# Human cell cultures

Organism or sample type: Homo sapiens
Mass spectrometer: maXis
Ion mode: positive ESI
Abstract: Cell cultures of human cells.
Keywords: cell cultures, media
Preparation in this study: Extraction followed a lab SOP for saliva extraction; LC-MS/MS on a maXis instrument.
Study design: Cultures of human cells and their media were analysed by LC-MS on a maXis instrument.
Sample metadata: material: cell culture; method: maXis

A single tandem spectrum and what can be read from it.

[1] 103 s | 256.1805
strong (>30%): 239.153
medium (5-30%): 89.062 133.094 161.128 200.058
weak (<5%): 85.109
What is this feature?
Precursor loses NH3 to 239.153. Tentative formulas, best first: C16H22N3+ (40% of fragment height). Top candidate: [M+H]+ of C16H21N3. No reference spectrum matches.
